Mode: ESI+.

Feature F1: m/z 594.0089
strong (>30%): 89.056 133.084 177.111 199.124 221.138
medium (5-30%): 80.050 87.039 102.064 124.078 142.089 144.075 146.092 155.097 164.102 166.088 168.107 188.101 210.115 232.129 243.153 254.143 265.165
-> By mass alone: 144.075 C5H10N3O2+, 80.050 C5H6N+. Formula: undetermined. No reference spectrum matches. tR 3.2 min.

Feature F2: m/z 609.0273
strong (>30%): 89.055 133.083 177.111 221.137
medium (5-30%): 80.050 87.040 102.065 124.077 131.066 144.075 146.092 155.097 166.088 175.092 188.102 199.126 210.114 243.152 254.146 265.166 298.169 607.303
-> By mass alone: 144.075 C5H10N3O2+, 80.050 C5H6N+. Formula: undetermined. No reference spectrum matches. tR 3.2 min.

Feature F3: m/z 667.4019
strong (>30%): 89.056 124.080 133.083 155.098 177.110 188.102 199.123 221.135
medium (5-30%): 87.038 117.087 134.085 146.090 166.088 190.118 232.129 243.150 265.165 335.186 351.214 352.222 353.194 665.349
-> By mass alone: 146.090 C5H12N3O2+. Formula: undetermined. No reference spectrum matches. tR 3.2 min.

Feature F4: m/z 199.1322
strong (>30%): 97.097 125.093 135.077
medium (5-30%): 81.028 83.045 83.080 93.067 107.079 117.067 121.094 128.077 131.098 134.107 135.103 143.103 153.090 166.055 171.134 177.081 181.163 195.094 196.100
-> Best ion formula, uncertain: C11H19O3+. Some main peaks are unassigned, so the spectrum may be mixed. tR 3.5 min.

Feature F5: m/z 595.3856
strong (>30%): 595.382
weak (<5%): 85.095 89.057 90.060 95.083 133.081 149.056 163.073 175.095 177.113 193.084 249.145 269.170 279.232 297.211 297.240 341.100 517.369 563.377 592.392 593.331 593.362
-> Best ion formula, uncertain: C31H56NaO9+. This scan alone may not settle the call. tR 4.8 min.

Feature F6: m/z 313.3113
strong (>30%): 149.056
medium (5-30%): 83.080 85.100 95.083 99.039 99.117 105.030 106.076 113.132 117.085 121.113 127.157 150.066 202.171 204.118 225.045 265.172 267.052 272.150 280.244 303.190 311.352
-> By mass alone: 113.132 C8H17+, 99.117 C7H15+, 85.100 C6H13+. Formula: undetermined. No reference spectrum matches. tR 6.0 min.

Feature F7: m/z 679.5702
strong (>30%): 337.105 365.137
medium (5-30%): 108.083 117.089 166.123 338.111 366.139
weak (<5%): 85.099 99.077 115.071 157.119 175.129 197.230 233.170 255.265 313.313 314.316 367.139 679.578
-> Best ion formula, uncertain: C38H79O9+. tR 6.7 min.

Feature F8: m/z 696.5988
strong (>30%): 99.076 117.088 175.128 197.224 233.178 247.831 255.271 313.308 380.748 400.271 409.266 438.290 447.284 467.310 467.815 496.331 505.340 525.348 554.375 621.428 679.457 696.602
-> Best ion formula, uncertain: C38H82NO9+. This ion alone may not settle the call. Some main peaks are unassigned, so the spectrum may be mixed. tR 6.8 min.

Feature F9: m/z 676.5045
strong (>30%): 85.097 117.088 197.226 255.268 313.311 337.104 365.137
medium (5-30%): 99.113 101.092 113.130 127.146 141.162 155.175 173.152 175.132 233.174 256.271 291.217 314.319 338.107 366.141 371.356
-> By mass alone: 141.162 C10H21+, 127.146 C9H19+. Formula: undetermined. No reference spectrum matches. tR 6.8 min.

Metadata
Organism: Homo sapiens
Acquired on: maXis
Material: skin
Clinical group: healthy
Data set: DrugMetabolism
Tags: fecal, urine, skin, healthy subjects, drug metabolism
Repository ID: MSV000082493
